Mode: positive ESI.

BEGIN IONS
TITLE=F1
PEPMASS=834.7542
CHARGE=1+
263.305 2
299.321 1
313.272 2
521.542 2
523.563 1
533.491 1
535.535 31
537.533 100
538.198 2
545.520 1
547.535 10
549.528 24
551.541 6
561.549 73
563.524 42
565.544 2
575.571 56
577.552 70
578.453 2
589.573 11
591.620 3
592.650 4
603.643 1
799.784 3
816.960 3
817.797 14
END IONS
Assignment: Best ion formula, uncertain: C52H100NO6+. A better scan would help confirm this. RT 1655 s.

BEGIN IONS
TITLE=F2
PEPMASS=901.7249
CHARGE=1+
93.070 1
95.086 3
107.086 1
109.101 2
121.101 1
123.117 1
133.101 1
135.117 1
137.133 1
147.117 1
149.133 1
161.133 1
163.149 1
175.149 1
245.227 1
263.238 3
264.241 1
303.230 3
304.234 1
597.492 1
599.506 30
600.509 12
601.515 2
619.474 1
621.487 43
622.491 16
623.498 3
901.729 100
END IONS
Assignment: Best ion formula, uncertain: C57H98NaO6+. RT 1612 s.
Annotated peaks: 95.086 C7H11+; 263.238 C18H31O+; 303.230 C18H32NaO2+; 599.506 C39H67O4+; 901.729 C57H98NaO6+ (precursor)

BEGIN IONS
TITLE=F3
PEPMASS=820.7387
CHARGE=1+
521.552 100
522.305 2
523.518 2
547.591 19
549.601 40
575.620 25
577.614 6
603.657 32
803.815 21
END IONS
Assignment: The ion is C51H98NO6+. A better scan would help confirm this. RT 1629 s.

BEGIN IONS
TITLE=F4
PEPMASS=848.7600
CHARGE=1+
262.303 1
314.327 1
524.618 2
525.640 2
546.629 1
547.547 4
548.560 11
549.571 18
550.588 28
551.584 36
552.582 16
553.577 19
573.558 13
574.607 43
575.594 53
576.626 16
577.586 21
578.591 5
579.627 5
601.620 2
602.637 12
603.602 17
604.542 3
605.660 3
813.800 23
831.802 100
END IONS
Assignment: Best ion formula, uncertain: C53H100NO6+. What was isolated is the M+2 isotope of that ion. RT 1643 s.

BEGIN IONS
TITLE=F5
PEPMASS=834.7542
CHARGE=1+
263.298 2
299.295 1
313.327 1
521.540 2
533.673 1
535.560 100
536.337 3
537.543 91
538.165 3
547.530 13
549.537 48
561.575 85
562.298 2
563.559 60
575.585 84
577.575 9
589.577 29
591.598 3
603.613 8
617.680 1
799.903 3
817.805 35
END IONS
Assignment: Best ion formula, uncertain: C52H100NO6+. RT 1647 s.

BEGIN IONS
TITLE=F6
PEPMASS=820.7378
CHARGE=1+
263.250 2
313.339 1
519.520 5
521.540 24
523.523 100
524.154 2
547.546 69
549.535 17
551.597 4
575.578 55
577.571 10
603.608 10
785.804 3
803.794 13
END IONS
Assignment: The ion is C51H98NO6+. A better scan would help confirm this. RT 1639 s.

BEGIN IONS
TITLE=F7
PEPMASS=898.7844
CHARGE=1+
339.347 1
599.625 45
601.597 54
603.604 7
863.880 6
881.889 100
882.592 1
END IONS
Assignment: The ion is C57H104NO6+. A better scan would help confirm this. Much of the strong signal is not assigned to this ion. RT 1641 s.

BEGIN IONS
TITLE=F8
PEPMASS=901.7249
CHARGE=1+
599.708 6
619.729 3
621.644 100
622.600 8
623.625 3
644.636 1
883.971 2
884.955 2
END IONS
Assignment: The ion is C57H98NaO6+. A better scan would help confirm this. RT 1612 s.

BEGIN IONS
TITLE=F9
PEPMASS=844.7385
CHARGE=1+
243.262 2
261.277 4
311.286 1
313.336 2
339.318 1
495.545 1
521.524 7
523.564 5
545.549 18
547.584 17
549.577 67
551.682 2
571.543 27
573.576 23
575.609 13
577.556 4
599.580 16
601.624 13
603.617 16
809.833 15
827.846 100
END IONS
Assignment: Best ion formula, uncertain: C53H98NO6+. RT 1620 s.

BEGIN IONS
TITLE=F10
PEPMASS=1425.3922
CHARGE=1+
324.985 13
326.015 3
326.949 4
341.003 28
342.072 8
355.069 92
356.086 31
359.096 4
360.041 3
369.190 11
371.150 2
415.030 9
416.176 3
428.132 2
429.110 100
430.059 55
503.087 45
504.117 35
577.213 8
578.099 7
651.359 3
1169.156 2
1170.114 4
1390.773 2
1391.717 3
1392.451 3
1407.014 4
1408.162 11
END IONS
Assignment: Reads as siloxane background ion. A better scan would help confirm this. RT 1601 s.

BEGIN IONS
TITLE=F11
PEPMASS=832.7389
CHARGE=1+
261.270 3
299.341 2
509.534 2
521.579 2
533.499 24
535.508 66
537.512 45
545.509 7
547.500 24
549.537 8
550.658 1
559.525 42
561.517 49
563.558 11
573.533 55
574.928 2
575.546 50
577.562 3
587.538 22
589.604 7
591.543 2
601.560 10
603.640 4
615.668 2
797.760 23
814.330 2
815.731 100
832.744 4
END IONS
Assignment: The ion is C52H98NO6+. A better scan would help confirm this. RT 1625 s.

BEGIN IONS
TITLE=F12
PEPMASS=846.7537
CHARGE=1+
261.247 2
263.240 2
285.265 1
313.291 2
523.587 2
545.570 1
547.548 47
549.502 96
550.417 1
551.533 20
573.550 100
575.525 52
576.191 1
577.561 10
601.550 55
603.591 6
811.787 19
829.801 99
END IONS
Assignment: Best ion formula, uncertain: C53H100NO6+. RT 1641 s.

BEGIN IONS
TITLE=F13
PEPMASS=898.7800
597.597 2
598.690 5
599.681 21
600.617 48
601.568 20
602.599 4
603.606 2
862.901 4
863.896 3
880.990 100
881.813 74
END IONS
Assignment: Best ion formula, uncertain: C57H102NO6+. What was isolated is the M+2 isotope of that ion. RT 1612 s.

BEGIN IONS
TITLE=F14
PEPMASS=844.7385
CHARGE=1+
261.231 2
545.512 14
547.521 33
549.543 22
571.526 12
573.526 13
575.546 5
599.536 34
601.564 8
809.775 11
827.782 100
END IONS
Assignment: Best ion formula, uncertain: C53H98NO6+. RT 1611 s.

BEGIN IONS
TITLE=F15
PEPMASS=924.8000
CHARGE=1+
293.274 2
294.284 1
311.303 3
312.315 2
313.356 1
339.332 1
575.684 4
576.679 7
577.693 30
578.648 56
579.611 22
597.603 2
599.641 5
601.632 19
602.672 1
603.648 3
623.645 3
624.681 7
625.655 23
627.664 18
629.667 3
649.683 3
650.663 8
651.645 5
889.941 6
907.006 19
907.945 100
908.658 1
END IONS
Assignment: The ion is C59H106NO6+. A better scan would help confirm this. RT 1645 s.

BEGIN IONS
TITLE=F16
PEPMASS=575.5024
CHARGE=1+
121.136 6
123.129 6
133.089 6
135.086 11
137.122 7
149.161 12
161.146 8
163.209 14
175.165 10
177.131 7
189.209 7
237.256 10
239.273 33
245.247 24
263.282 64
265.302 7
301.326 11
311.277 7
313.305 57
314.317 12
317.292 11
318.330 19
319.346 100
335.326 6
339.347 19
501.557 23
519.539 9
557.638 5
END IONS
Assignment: The ion is C37H67O4+. A better scan would help confirm this. RT 1645 s.

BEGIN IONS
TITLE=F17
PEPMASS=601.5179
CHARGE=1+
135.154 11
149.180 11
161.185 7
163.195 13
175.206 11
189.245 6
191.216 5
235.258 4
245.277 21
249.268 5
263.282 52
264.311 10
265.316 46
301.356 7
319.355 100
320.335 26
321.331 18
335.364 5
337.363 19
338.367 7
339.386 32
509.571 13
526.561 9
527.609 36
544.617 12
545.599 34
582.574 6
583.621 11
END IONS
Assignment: Best ion formula, uncertain: C39H69O4+. A better scan would help confirm this. RT 1637 s.

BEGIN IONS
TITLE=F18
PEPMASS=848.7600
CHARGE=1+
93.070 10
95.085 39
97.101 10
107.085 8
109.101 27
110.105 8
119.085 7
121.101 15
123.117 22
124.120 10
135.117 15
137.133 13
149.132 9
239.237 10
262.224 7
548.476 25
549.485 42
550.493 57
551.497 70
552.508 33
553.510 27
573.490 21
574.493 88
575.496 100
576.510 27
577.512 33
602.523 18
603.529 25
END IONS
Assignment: The ion is C53H100NO6+. What was isolated is the M+2 isotope of that ion. RT 1643 s.

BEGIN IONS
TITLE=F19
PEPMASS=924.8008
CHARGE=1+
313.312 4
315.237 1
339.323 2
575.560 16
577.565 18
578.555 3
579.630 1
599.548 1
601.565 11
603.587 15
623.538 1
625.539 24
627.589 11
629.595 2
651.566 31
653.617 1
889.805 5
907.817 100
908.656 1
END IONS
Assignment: The ion is C59H106NO6+. RT 1653 s.

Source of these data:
Mass spectrometer: LTQ Velos ETD
Run type: pooled QC
Method: LC-MS/MS lipidomics positive mode
Project: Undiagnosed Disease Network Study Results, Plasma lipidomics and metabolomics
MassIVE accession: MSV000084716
